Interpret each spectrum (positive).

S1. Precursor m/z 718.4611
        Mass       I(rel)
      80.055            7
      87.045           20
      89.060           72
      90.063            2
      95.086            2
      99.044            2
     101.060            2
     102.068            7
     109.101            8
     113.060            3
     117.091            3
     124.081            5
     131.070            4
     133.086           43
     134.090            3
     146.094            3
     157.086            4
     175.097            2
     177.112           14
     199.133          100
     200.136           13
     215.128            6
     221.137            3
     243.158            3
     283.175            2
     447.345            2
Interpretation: C33H68NO15+; most likely C33H64O15 as [M+NH4]+. No structure assigned. Confidence 0.71. tR 3.8 min.
Fragment ions: m/z 215.128 C11H19O4+ | m/z 199.133 C11H19O3+ | m/z 109.101 C8H13+ | m/z 89.060 C4H9O2+ | m/z 87.045 C4H7O2+

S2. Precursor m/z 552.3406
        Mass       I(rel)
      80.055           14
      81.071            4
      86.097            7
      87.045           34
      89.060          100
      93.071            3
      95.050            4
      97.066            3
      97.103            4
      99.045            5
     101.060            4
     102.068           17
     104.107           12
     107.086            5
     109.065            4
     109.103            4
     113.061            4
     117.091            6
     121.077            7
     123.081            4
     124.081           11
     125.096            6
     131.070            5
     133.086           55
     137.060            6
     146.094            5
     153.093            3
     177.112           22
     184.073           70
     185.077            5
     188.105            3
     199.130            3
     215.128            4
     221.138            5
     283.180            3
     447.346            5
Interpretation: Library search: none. Formula: undetermined. Fragments with one fitting formula: 125.096 C8H13O+, 117.091 C6H13O2+, 104.107 C5H14NO+, 99.045 C5H7O2+, 89.060 C4H9O2+, 87.045 C4H7O2+, 86.097 C5H12N+. Possible markers: 89.060 (polyethylene glycol unit). tR 3.9 min.

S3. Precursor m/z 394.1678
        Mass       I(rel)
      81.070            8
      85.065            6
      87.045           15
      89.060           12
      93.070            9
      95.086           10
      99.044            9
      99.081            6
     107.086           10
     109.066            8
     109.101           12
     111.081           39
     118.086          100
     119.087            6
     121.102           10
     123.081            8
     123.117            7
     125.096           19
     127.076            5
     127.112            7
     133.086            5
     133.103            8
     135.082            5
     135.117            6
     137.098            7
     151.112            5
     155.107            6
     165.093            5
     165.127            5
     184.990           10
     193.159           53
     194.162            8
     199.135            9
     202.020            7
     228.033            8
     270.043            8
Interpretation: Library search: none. Tentative formulas, best first: C20H28NO5S+ (93% of fragment height). Top candidate: [M+H]+ of C20H27NO5S. Under C20H28NO5S+: fragments: 270.043 C11H12NO5S+, 228.033 C9H10NO4S+, 193.159 C13H21O+, 184.990 C7H5O4S+, 165.127 C11H17O+, 155.107 C9H15O2+, 151.112 C10H15O+, 135.117 C10H15+, 127.112 C8H15O+, 127.076 C7H11O2+, 125.096 C8H13O+, 123.117 C9H15+, 123.081 C8H11O+, 121.102 C9H13+, 118.086 C5H12NO2+, 111.081 C7H11O+, 109.101 C8H13+, 107.086 C8H11+, 99.081 C6H11O+, 99.044 C5H7O2+, 95.086 C7H11+, 93.070 C7H9+, 87.045 C4H7O2+, 85.065 C5H9O+, 81.070 C6H9+. tR 3.9 min.

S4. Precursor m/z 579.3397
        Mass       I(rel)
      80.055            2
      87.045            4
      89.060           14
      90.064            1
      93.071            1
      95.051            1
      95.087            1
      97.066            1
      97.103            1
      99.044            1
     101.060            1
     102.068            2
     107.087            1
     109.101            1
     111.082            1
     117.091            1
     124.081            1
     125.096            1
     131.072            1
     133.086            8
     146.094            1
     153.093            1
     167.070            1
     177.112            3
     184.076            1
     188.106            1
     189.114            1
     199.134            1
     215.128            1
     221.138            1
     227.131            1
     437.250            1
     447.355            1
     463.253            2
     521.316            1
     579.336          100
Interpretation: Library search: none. Tentative formulas, best first: C28H51O12+ (81% of fragment height). Fragments with one fitting formula: 125.096 C8H13O+, 117.091 C6H13O2+, 109.101 C8H13+, 101.060 C5H9O2+, 89.060 C4H9O2+, 87.045 C4H7O2+. Possible markers: 89.060 (polyethylene glycol unit). tR 3.9 min.

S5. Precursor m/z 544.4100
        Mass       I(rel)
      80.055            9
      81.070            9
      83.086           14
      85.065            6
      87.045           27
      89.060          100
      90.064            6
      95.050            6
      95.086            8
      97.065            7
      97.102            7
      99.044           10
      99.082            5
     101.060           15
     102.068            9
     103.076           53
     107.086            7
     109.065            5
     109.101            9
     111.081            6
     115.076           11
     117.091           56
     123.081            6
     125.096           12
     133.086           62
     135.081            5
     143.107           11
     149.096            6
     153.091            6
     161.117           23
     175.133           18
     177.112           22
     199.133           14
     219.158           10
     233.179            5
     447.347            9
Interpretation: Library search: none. Formula: undetermined. Fragments with one fitting formula: 135.081 C9H11O+, 125.096 C8H13O+, 123.081 C8H11O+, 117.091 C6H13O2+, 115.076 C6H11O2+, 111.081 C7H11O+, 109.101 C8H13+, 109.065 C7H9O+, 107.086 C8H11+, 103.076 C5H11O2+, 101.060 C5H9O2+, 99.044 C5H7O2+, 97.102 C7H13+, 97.065 C6H9O+, 95.086 C7H11+, 95.050 C6H7O+, 89.060 C4H9O2+, 87.045 C4H7O2+, 85.065 C5H9O+, 83.086 C6H11+, 81.070 C6H9+. Possible markers: 89.060 (polyethylene glycol unit). tR 3.9 min.

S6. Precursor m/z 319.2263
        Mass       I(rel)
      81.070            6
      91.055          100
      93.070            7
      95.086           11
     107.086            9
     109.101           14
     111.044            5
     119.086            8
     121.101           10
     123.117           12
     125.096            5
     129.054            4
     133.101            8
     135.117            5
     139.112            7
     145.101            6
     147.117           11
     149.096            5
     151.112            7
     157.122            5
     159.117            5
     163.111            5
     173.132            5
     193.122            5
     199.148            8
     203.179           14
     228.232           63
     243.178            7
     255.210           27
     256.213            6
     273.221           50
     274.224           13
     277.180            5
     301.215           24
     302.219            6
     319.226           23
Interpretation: C20H31O3+; most likely C20H30O3 as [M+H]+. No structure assigned. Confidence 0.74. tR 3.9 min.
Fragment ions: m/z 319.226 C20H31O3+ (precursor) | m/z 301.215 C20H29O2+ loss of H2O | m/z 277.180 C17H25O3+ loss of C3H6 | m/z 273.221 C19H29O+ loss of CH2O2 | m/z 255.210 C19H27+ loss of CH2O2 + H2O | m/z 203.179 C15H23+ | m/z 199.148 C15H19+ | m/z 193.122 C12H17O2+ | m/z 173.132 C13H17+ | m/z 163.111 C11H15O+ | m/z 159.117 C12H15+ | m/z 157.122 C9H17O2+ | m/z 151.112 C10H15O+ | m/z 149.096 C10H13O+ | m/z 147.117 C11H15+ | m/z 145.101 C11H13+ | m/z 139.112 C9H15O+ | m/z 135.117 C10H15+ | m/z 129.054 C6H9O3+ | m/z 125.096 C8H13O+ | m/z 123.117 C9H15+ | m/z 121.101 C9H13+ | m/z 119.086 C9H11+ | m/z 111.044 C6H7O2+ | m/z 109.101 C8H13+ | m/z 107.086 C8H11+ | m/z 95.086 C7H11+ | m/z 93.070 C7H9+ | m/z 91.055 C7H7+ | m/z 81.070 C6H9+
Chance of each structure: 20% Steviol, C=C1CC23CCC4C(C)(C(=O)O)CCCC4(C)C2CCC1(O)C3 as [M+H]+ | 18% Isosteviol, CC12CCC3C(CCC4C(C)(C(=O)O)CCCC34C)(CC1=O)C2 as [M+H]+ | 8% C=C1CCC2C(C)(C(=O)O)CCCC2(C)C1CCC(=CCO)CO as [M+H-H2O]+ | 4% Pterokaurene L3, C=C1CC23CCC4C(C)(C(=O)O)CCCC4(C)C2(O)CCC1C3 as [M+H]+ | 50% not listed

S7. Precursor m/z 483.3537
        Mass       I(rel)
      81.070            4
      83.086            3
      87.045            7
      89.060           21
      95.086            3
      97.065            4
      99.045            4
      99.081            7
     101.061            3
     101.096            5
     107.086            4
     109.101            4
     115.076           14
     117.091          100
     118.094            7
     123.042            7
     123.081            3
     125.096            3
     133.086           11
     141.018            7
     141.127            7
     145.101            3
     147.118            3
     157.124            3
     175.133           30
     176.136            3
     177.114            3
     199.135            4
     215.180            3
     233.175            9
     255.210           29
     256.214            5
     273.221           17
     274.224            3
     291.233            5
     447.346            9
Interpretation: [M+H]+ of C24H50O9; best candidate, uncertain: PPG (8), CC(O)COC(C)COC(C)COC(C)COC(C)COC(C)COC(C)COC(C)CO. Class: Organooxygen compounds. This scan alone may not settle the call. Confidence 0.56. tR 3.9 min.
Fragment ions: m/z 255.210 C19H27+ | m/z 233.175 C12H25O4+ | m/z 175.133 C9H19O3+ | m/z 141.127 C9H17O+ | m/z 141.018 C6H5O4+ | m/z 117.091 C6H13O2+ | m/z 115.076 C6H11O2+ | m/z 109.101 C8H13+ | m/z 101.096 C6H13O+ | m/z 99.081 C6H11O+ | m/z 99.045 C5H7O2+ | m/z 89.060 C4H9O2+ | m/z 87.045 C4H7O2+ | m/z 81.070 C6H9+
Chance of each structure for C24H50O9 [M+H]+: 56% PPG (8), CC(O)COC(C)COC(C)COC(C)COC(C)COC(C)COC(C)COC(C)CO | 3% OCCCOCCCOCCCOCCCOCCCOCCCOCCCOCCCO | 41% not listed

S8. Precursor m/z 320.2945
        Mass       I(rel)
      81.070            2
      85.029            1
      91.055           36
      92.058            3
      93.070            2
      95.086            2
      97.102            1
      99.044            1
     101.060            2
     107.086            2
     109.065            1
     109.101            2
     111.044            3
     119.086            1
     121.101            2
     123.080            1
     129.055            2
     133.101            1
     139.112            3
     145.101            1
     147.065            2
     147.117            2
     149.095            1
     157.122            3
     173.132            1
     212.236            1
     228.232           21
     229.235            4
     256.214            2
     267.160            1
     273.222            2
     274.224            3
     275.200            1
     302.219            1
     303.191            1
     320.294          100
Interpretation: C21H38NO+; most likely C21H38NO as [M]+. No structure assigned. Class: Benzene and substituted derivatives. This scan alone may not settle the call. Confidence 0.79. tR 3.9 min.
Fragment ions: m/z 320.294 C21H38NO+ (precursor) | m/z 228.232 C14H30NO+ loss of C7H8 | m/z 147.117 C11H15+ | m/z 139.112 C9H15O+ | m/z 121.101 C9H13+ | m/z 109.101 C8H13+ | m/z 107.086 C8H11+ | m/z 95.086 C7H11+ | m/z 93.070 C7H9+ | m/z 91.055 C7H7+ | m/z 81.070 C6H9+
Chance of each structure for C21H38NO [M]+: 12% benzyl-(2-hydroxydodecyl)-dimethylazanium, CCCCCCCCCCC(O)C[N+](C)(C)Cc1ccccc1 | 88% not listed

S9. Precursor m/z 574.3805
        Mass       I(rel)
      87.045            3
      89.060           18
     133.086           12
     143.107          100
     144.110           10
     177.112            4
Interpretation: Likely CCCCCC(=O)OCCOCCOCCOCCOCCOCCOCCOCCOCCOCCO (C26H52O12, [M+NH4]+). Class: Fatty Acyls. Confidence 0.73. tR 3.9 min.
Fragment ions: m/z 143.107 C8H15O2+ | m/z 89.060 C4H9O2+
Chance of each structure for C26H52O12 [M+NH4]+: 73% CCCCCC(=O)OCCOCCOCCOCCOCCOCCOCCOCCOCCOCCO | 27% not listed

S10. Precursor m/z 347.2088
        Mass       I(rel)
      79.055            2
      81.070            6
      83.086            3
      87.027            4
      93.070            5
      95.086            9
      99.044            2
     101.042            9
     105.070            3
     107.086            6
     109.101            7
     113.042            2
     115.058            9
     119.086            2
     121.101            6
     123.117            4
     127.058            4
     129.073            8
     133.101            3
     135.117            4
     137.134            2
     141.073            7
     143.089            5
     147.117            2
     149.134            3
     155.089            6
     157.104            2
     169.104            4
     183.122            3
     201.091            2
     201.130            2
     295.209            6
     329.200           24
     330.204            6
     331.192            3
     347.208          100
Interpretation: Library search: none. Formula: undetermined. Fragments with one fitting formula: 147.117 C11H15+, 135.117 C10H15+, 123.117 C9H15+, 121.101 C9H13+, 119.086 C9H11+, 109.101 C8H13+, 107.086 C8H11+, 105.070 C8H9+, 99.044 C5H7O2+, 95.086 C7H11+, 93.070 C7H9+, 83.086 C6H11+, 81.070 C6H9+, 79.055 C6H7+. tR 4.0 min.

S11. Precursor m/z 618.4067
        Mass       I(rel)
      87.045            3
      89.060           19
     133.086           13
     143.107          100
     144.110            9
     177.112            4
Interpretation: Likely CCCCCC(=O)OCCOCCOCCOCCOCCOCCOCCOCCOCCOCCOCCO (C28H56O13, [M+NH4]+). Confidence 0.72. tR 4.0 min.
Fragment ions: m/z 143.107 C8H15O2+ | m/z 89.060 C4H9O2+
Chance of each structure for C28H56O13 [M+NH4]+: 72% CCCCCC(=O)OCCOCCOCCOCCOCCOCCOCCOCCOCCOCCOCCO | 3% CCC(C)(C)C(=O)OCCOCCOCCOCCOCCOCCOCCOCCOCCOCCOCCO | 25% not listed

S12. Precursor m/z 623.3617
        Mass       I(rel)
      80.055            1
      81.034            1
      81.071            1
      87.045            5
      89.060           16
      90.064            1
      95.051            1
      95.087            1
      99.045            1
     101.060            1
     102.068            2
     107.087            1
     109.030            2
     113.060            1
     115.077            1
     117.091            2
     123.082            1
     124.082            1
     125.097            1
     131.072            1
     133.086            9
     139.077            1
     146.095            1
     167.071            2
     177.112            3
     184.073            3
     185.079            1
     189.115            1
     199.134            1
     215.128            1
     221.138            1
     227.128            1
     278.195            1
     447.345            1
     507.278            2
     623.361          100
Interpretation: [M+Na]+ of C28H56O13; best candidate, uncertain: CCCCCC(=O)OCCOCCOCCOCCOCCOCCOCCOCCOCCOCCOCCO. This ion alone may not settle the call. Confidence 0.67. tR 4.0 min.
Fragment ions: m/z 623.361 C28H56NaO13+ (precursor) | m/z 507.278 C22H44NaO11+ | m/z 227.128 C12H19O4+ | m/z 221.138 C10H21O5+ | m/z 215.128 C11H19O4+ | m/z 199.134 C11H19O3+ | m/z 184.073 C9H12O4+• | m/z 167.071 C9H11O3+ | m/z 125.097 C8H13O+ | m/z 117.091 C6H13O2+ | m/z 113.060 C6H9O2+ | m/z 101.060 C5H9O2+ | m/z 89.060 C4H9O2+ | m/z 87.045 C4H7O2+ | m/z 81.034 C5H5O+

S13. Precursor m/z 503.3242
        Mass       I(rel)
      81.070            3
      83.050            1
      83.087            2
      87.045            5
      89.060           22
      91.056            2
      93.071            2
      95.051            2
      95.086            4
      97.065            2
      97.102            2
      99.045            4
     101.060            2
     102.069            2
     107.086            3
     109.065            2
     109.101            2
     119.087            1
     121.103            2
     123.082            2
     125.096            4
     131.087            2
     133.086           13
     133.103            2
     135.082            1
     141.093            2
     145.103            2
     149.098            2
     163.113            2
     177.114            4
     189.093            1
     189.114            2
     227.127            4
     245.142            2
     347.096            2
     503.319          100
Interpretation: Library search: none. Formula: undetermined. Fragments with one fitting formula: 125.096 C8H13O+, 109.101 C8H13+, 109.065 C7H9O+, 107.086 C8H11+, 101.060 C5H9O2+, 99.045 C5H7O2+, 97.102 C7H13+, 97.065 C6H9O+, 95.086 C7H11+, 89.060 C4H9O2+, 87.045 C4H7O2+, 81.070 C6H9+. Possible markers: 89.060 (polyethylene glycol unit). tR 4.0 min.

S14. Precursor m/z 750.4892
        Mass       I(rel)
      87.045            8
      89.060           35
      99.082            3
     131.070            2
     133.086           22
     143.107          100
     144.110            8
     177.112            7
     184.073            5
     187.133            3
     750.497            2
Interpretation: C34H72NO16+; most likely C34H68O16 as [M+NH4]+. No structure assigned. Confidence 0.87. tR 4.1 min.
Fragment ions: m/z 143.107 C8H15O2+ | m/z 89.060 C4H9O2+ | m/z 87.045 C4H7O2+
Chance of each structure for C34H68O16 [M+NH4]+: 20% CCCCCC(=O)OCCOCCOCCOCCOCCOCCOCCOCCOCCOCCOCCOCCOCCOCCO (in silico) | 80% not listed

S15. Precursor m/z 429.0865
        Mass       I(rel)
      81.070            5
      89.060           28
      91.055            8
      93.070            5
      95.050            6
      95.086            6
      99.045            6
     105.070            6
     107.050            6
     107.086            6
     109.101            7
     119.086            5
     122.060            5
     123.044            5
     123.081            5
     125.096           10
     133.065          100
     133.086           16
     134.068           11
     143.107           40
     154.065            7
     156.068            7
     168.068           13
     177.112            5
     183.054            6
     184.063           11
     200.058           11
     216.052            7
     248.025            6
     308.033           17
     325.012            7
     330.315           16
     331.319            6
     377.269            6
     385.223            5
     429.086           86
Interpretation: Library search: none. Formula: undetermined. Fragments with one fitting formula: 123.081 C8H11O+, 122.060 C7H8NO+, 109.101 C8H13+, 107.086 C8H11+, 107.050 C7H7O+, 105.070 C8H9+, 99.045 C5H7O2+, 95.086 C7H11+, 95.050 C6H7O+, 91.055 C7H7+, 89.060 C4H9O2+, 81.070 C6H9+. Possible markers: 89.060 (polyethylene glycol unit). tR 4.1 min.

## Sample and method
Sample origin: Homo sapiens
Mass spectrometer: Q Exactive
Preparation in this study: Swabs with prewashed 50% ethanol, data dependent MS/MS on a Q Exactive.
Sample: extract: 50% ethanol swab; material: skin or object surface swab
Title: MS Group 4 Person 4.1 through 4.4
Accession: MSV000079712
